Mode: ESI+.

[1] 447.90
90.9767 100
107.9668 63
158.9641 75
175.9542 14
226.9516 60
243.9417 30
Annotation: Reads as inorganic or metal-containing ion. Elutes at 778 s.

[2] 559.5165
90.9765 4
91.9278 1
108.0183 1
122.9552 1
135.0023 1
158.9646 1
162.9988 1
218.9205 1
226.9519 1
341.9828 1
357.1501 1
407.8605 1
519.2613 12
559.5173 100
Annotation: Reads as inorganic or metal-containing ion. This scan alone may not settle the call. Elutes at 775 s.

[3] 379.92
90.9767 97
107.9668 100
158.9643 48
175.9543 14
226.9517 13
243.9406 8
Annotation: Reads as inorganic or metal-containing ion. Elutes at 775 s.

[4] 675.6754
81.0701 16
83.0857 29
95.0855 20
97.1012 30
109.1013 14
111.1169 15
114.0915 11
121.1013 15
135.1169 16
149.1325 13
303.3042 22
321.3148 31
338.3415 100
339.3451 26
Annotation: Possibly a dimer of the ion at 338.3415. Small ions: 135.1169 C10H15+, 121.1013 C9H13+, 111.1169 C8H15+, 109.1013 C8H13+, 97.1012 C7H13+, 95.0855 C7H11+, 83.0857 C6H11+, 81.0701 C6H9+. Formula: undetermined. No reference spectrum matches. Elutes at 752 s.

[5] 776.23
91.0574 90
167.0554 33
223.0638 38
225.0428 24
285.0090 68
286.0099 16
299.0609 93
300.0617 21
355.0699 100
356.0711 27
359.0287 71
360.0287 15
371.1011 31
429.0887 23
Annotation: Reads as siloxane background ion. Elutes at 758 s.

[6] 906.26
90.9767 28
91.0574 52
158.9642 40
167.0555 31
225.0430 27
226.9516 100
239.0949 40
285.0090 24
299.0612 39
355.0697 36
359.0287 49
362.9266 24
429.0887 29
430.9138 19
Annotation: Reads as siloxane background ion. Elutes at 753 s.

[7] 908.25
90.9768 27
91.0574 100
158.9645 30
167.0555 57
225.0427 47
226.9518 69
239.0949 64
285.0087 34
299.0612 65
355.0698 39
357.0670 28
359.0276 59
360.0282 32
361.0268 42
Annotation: Reads as siloxane background ion. This scan alone may not settle the call. Elutes at 772 s.

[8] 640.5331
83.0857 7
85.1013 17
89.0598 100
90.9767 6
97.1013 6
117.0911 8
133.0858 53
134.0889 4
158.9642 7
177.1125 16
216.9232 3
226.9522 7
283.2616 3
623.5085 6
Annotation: Small ions: 133.0858 C6H13O3+, 117.0911 C6H13O2+, 97.1013 C7H13+, 89.0598 C4H9O2+, 85.1013 C6H13+, 83.0857 C6H11+. Commonly read as 133.0858 (polyethylene glycol unit), 89.0598 (polyethylene glycol unit), though other structures fit. Formula: undetermined. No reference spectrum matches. Elutes at 755 s.

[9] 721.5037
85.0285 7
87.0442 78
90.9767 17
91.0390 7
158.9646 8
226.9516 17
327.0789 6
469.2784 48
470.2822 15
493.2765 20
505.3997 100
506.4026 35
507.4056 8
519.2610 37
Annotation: Small ions: 91.0390 C3H7O3+, 87.0442 C4H7O2+, 85.0285 C4H5O2+. Formula: undetermined. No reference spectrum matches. Elutes at 764 s.

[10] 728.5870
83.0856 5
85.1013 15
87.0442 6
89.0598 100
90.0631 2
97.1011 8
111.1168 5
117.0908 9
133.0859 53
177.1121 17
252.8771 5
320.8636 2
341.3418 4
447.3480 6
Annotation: Small ions: 133.0859 C6H13O3+, 117.0908 C6H13O2+, 111.1168 C8H15+, 97.1011 C7H13+, 89.0598 C4H9O2+, 87.0442 C4H7O2+, 85.1013 C6H13+, 83.0856 C6H11+. Commonly read as 133.0859 (polyethylene glycol unit), 89.0598 (polyethylene glycol unit), though other structures fit. Formula: undetermined. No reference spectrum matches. Elutes at 752 s.

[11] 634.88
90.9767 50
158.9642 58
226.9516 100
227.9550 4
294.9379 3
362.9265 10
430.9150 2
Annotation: Reads as inorganic or metal-containing ion. Elutes at 779 s.

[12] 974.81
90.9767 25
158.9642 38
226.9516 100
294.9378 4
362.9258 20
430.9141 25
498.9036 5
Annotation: Likely salt cluster ion: C14H10O24F6Na13+. Elutes at 771 s.

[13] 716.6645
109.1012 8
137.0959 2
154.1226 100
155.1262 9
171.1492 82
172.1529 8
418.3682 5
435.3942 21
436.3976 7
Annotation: Small ions: 171.1492 C9H19N2O+, 154.1226 C9H16NO+, 109.1012 C8H13+. Formula: undetermined. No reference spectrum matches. Elutes at 753 s.

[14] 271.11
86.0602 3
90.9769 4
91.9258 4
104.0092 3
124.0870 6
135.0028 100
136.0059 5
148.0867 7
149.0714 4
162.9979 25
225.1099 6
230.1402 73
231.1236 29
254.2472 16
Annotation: Formula: undetermined. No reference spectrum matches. Elutes at 775 s.

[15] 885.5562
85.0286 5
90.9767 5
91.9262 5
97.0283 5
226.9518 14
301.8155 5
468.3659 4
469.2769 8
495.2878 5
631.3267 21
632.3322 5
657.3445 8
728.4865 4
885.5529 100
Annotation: Small ions: 97.0283 C5H5O2+, 85.0286 C4H5O2+. Formula: undetermined. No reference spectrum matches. Elutes at 761 s.

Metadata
Source given for the study: environmental samples
Acquired on: Q Exactive
Preparation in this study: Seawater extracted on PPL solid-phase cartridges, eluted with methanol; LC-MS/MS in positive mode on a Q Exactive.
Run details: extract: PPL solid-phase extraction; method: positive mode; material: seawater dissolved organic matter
Dataset: Marine DOM Hawaii K-Bay Survey
Keywords: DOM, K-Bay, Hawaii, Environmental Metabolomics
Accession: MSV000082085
